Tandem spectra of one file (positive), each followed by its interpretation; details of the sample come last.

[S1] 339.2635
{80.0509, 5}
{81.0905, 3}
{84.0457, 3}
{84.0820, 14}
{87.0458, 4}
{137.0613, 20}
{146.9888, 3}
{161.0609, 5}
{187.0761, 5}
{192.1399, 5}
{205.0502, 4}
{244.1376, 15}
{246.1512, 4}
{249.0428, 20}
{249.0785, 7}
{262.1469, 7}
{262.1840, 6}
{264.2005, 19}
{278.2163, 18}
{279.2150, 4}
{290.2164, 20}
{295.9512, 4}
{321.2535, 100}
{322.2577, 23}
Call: Tentative composition C19H35N2O3+. This scan alone may not settle the call. RT 2.3 min.

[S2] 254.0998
{84.0822, 3}
{84.9611, 3}
{86.0615, 4}
{87.0446, 56} C4H7O2+
{88.0489, 3}
{101.0602, 26} C5H9O2+
{158.0813, 7} C7H12NO3+ loss of C3H5NaO2
{172.0762, 3}
{172.0968, 100} C8H14NO3+ loss of C2H3NaO2
{173.1003, 12}
{186.1125, 38} C9H16NO3+ loss of CHNaO2
{187.1190, 4}
{194.0480, 3}
{194.0791, 7} C8H13NNaO3+ loss of C2H4O2
{196.0635, 4}
{224.0588, 3}
{254.0997, 17} C10H17NNaO5+ precursor
Call: Tentatively 2-[acetyl(2-acetyloxyethyl)amino]ethyl acetate, CC(=O)OCCN(CCOC(C)=O)C(C)=O (C10H17NO5, [M+Na]+). (p = 0.63). RT 2.3 min.
Possible structures for C10H17NO5 [M+Na]+ (probability): 0.63 2-[acetyl(2-acetyloxyethyl)amino]ethyl acetate, CC(=O)OCCN(CCOC(C)=O)C(C)=O; 0.37 none of these

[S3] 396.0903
{87.0450, 2}
{95.0119, 2}
{140.0357, 4}
{149.1830, 2}
{169.0487, 4}
{177.0564, 4}
{185.0420, 100} C6H10NaO5+
{186.0486, 4}
{188.8050, 2}
{203.0525, 21} C6H12NaO6+
{224.0587, 12}
{231.0476, 42} C7H12NaO7+
{240.1996, 18}
{344.7150, 3}
{379.0872, 4}
{383.4583, 2}
{396.0908, 16} C15H19NNaO10+ precursor
Call: Likely DIMBOA + O-Hex, COc1ccc2c(c1)OC(OC1OC(CO)C(O)C(O)C1O)C(=O)N2O or a close isomer (C15H19NO10, [M+Na]+). (p = 0.83). RT 2.3 min.
Possible structures for C15H19NO10 [M+Na]+ (probability): 0.83 DIMBOA + O-Hex, COc1ccc2c(c1)OC(OC1OC(CO)C(O)C(O)C1O)C(=O)N2O; 0.17 none of these

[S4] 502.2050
{77.8791, 1}
{88.9513, 1}
{131.1546, 1}
{137.0613, 2}
{146.8985, 1}
{164.9699, 2}
{217.0502, 3} C12H9O4+
{232.0493, 4}
{232.0704, 56} C11H13NaO4+•
{233.0771, 21}
{248.0923, 3} C13H14NO4+
{262.1049, 13} C12H17NNaO4+
{274.1082, 2}
{276.7181, 2}
{292.1159, 21} C13H19NNaO5+
{293.1221, 3}
{303.8490, 2}
{502.2043, 100} C24H33NNaO9+ precursor
Call: C24H33NNaO9+; most likely C24H33NO9 as [M+Na]+. No structure assigned. (p = 0.78). RT 2.5 min.
Possible structures for C24H33NO9 [M+Na]+ (probability): 0.20 COc1cc(C(NCCO)C(CO)Oc2c(OC)cc(C=CCO)cc2OC)cc(OC)c1O (in silico); 0.80 none of these

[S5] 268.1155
{84.9611, 12}
{86.0615, 3}
{87.0445, 47} C4H7O2+
{101.0601, 69} C5H9O2+
{102.0645, 4}
{172.0967, 80} C8H14NO3+ loss of C3H5NaO2
{173.1003, 9}
{186.0887, 3}
{186.1124, 100} C9H16NO3+ loss of C2H3NaO2
{187.1160, 11}
{194.0793, 7} C8H13NNaO3+ loss of C3H6O2
{208.0980, 8} C11H14NO3+ loss of H5NaO2
{268.1154, 29} C11H19NNaO5+ precursor
Call: C11H19NNaO5+; most likely C11H19NO5 as [M+Na]+. No structure assigned. Another ion of the same compound would help confirm this. (p = 0.85). RT 2.3 min.

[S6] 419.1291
{85.0298, 3}
{87.0455, 4}
{95.0506, 3}
{97.0298, 3}
{110.0616, 5}
{127.0407, 3}
{138.0567, 3}
{166.0499, 45} C8H8NO3+
{167.0538, 5}
{172.0990, 3}
{194.0195, 3}
{194.0448, 100} C9H8NO4+
{195.0484, 14}
{196.0608, 11} C9H10NO4+
{212.0553, 14} C9H10NO5+
{224.0553, 19} C10H10NO5+
{242.0690, 3}
Call: Tentative composition C16H23N2O11+. (p = 0.62). RT 2.3 min.

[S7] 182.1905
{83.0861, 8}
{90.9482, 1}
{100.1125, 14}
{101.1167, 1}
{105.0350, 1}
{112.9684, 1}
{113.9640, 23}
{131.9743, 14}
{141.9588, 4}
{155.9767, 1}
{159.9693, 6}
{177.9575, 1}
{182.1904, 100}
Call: Composition C12H24N+; not identified further. RT 2.5 min.

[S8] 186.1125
{84.9613, 4}
{85.0299, 4}
{86.0614, 5}
{87.0446, 15} C4H7O2+ loss of C5H9NO
{88.0220, 17}
{90.9484, 7}
{101.0601, 100} C5H9O2+ loss of C4H7NO
{102.0646, 5}
{105.9364, 5}
{113.9650, 2}
{119.9771, 5}
{123.9456, 12}
{125.9621, 2}
{128.9524, 9}
{135.9465, 3}
{136.9543, 2}
{146.9616, 8}
{153.9585, 5}
{155.0722, 6}
{163.9426, 20}
{181.9534, 15}
{186.1153, 32}
Call: Tentative composition C9H16NO3+. (p = 0.78). RT 2.4 min.

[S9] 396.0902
{77.0123, 5}
{185.0421, 100} C6H10NaO5+
{203.0549, 8} C8H11O6+
{231.0479, 39} C7H12NaO7+
{323.0894, 6}
{396.0954, 10} C15H19NNaO10+ precursor
Call: Likely DIMBOA + O-Hex, COc1ccc2c(c1)OC(OC1OC(CO)C(O)C(O)C1O)C(=O)N2O or a close isomer (C15H19NO10, [M+Na]+). (p = 0.84). RT 2.4 min.
Possible structures for C15H19NO10 [M+Na]+ (probability): 0.84 DIMBOA + O-Hex, COc1ccc2c(c1)OC(OC1OC(CO)C(O)C(O)C1O)C(=O)N2O; 0.16 none of these

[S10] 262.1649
{81.0345, 3}
{81.0710, 4} C6H9+
{84.0818, 4} C5H10N+
{84.9565, 2}
{84.9611, 13}
{85.0660, 3}
{86.0613, 3}
{87.0445, 20} C4H7O2+
{102.0919, 17} C5H12NO+
{102.9715, 3}
{109.0295, 2}
{123.1170, 19} C9H15+
{143.0861, 3}
{143.0960, 14}
{155.0721, 9}
{158.0812, 100} C7H12NO3+
{158.9980, 3}
{159.0864, 5}
{172.0995, 20}
{173.0831, 10}
{193.1390, 15}
{194.0468, 5}
{202.1102, 18}
{217.1090, 4}
{218.1039, 2}
{240.0213, 3}
Call: Tentative composition C12H24NO5+. (p = 0.51). RT 2.4 min.

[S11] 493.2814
{84.0821, 4}
{90.9177, 3}
{98.0979, 6}
{112.1136, 3}
{119.0502, 5} C8H7O+
{120.0579, 4}
{155.1198, 16}
{170.0462, 3} C7H8NO4+
{214.1949, 4}
{229.2038, 8} C11H25N4O+
{247.9871, 4}
{251.0742, 14}
{265.0858, 40} C17H13O3+
{266.0920, 4}
{464.2632, 5}
{493.2811, 100} C28H37N4O4+ precursor
Call: C28H37N4O4+; most likely C28H36N4O4 as [M+H]+. No structure assigned. This scan alone may not settle the call. (p = 0.87). RT 2.3 min.
Possible structures for C28H36N4O4 [M+H]+ (probability): 0.22 O=C1C2c3cc(ccc3OC2c2ccc(O)cc2)C2CC(O)=NCCCN1CCCCNCCCN2; 0.12 O=C1CC2NCCCNCCCCN(CCCN1)C(=O)C=Cc1ccc(O)c(c1)Oc1ccc2cc1; 0.12 O=C1CC2NCCCNCCCCN(CCCN1)C(=O)C1c3c(cccc32)OC1c1ccc(O)cc1; 0.54 none of these

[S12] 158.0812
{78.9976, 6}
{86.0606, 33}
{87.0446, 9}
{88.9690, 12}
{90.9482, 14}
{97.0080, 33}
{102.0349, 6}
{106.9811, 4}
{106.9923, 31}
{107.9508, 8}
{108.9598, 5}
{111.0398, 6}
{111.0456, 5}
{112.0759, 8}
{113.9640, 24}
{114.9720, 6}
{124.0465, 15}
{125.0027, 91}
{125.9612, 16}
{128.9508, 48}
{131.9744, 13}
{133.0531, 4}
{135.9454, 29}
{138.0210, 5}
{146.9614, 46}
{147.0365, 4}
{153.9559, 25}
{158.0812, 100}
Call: Composition C7H12NO3+; not identified further. Another ion of the same compound would help confirm this. Much of the strong signal is not assigned to this ion. RT 2.3 min.

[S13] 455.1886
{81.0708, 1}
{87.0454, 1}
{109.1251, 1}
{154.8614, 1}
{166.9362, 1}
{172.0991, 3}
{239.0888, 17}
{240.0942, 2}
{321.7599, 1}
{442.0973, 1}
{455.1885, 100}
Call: Likely metal adduct ion. (p = 0.53). RT 2.4 min.

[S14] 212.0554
{95.0371, 3}
{95.0496, 18} C6H7O+
{110.0604, 33} C6H8NO+
{111.0637, 2}
{122.0602, 12} C7H8NO+ loss of C2H2O4
{123.0443, 12} C7H7O2+ loss of C2H3NO3
{130.0864, 4}
{138.0550, 14} C7H8NO2+ loss of C2H2O3
{141.0547, 2}
{149.0472, 5}
{151.0265, 7}
{166.0499, 100} C8H8NO3+ loss of CH2O2
{167.0533, 11}
{194.0448, 72} C9H8NO4+ loss of H2O
{195.0481, 8}
Call: [M+H]+ of C9H9NO5, probably DIMBOA, COc1ccc2c(c1)OC(O)C(=O)N2O. (p = 0.79). RT 2.4 min.
Possible structures for C9H9NO5 [M+H]+ (probability): 0.79 DIMBOA, COc1ccc2c(c1)OC(O)C(=O)N2O; 0.21 none of these

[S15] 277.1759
{84.9603, 6}
{86.0614, 3}
{87.0446, 52} C4H7O2+
{88.0487, 3}
{130.0881, 2}
{149.0239, 3}
{158.0811, 11} C7H12NO3+
{172.0968, 100} C8H14NO3+
{173.1002, 10}
{186.1148, 3}
{232.1212, 2}
Call: Tentative composition C12H25N2O5+. (p = 0.90). RT 2.4 min.

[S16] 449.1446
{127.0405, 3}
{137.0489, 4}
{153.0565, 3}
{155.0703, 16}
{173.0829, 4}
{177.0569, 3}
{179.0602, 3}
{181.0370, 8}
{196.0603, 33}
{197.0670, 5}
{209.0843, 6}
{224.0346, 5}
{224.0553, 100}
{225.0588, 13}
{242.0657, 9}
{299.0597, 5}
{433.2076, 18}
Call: Tentative composition C22H25O10+. This spectrum alone may not be enough to confirm it. Much of the strong signal is not assigned to this ion. RT 2.3 min.

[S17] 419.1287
{87.0454, 4}
{110.0602, 4} C6H8NO+
{127.0392, 4}
{138.0568, 3}
{154.0520, 3}
{166.0499, 29} C8H8NO3+
{167.0561, 2}
{172.0993, 3}
{181.0393, 2}
{194.0448, 100} C9H8NO4+
{195.0483, 13}
{196.0607, 13} C9H10NO4+
{212.0551, 10} C9H10NO5+
{224.0552, 19} C10H10NO5+
{242.0662, 3}
Call: Tentative composition C16H23N2O11+. (p = 0.62). RT 2.4 min.

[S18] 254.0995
{86.0614, 3}
{87.0446, 54} C4H7O2+
{101.0601, 17} C5H9O2+
{158.0834, 4}
{172.0967, 100} C8H14NO3+ loss of C2H3NaO2
{173.1002, 11}
{178.0522, 5}
{186.1152, 21}
{194.0788, 7} C8H13NNaO3+ loss of C2H4O2
{196.0609, 9}
{250.9429, 4}
{254.0994, 16} C10H17NNaO5+ precursor
Call: Tentatively 2-[acetyl(2-acetyloxyethyl)amino]ethyl acetate, CC(=O)OCCN(CCOC(C)=O)C(C)=O (C10H17NO5, [M+Na]+). Likely class: Carboxylic acids and derivatives. (p = 0.63). RT 2.4 min.
Possible structures for C10H17NO5 [M+Na]+ (probability): 0.63 2-[acetyl(2-acetyloxyethyl)amino]ethyl acetate, CC(=O)OCCN(CCOC(C)=O)C(C)=O; 0.37 none of these

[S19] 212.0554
{95.0496, 20} C6H7O+
{110.0604, 34} C6H8NO+
{111.0638, 3}
{122.0602, 12} C7H8NO+ loss of C2H2O4
{123.0442, 13} C7H7O2+ loss of C2H3NO3
{130.0863, 3}
{138.0550, 13} C7H8NO2+ loss of C2H2O3
{141.0546, 2}
{149.0472, 5}
{151.0264, 8}
{166.0499, 100} C8H8NO3+ loss of CH2O2
{167.0535, 11}
{194.0448, 74} C9H8NO4+ loss of H2O
{195.0483, 10}
Call: [M+H]+ of C9H9NO5, probably DIMBOA, COc1ccc2c(c1)OC(O)C(=O)N2O. Likely class: Benzoxazines. (p = 0.79). RT 2.5 min.
Possible structures for C9H9NO5 [M+H]+ (probability): 0.79 DIMBOA, COc1ccc2c(c1)OC(O)C(=O)N2O; 0.21 none of these

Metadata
Organism or sample type: Zea mays
Mass spectrometer: Q-Exactive
Study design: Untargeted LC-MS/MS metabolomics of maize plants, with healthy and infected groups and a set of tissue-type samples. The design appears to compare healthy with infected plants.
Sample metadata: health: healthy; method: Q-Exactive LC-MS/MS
Dataset: 3D-Maize I
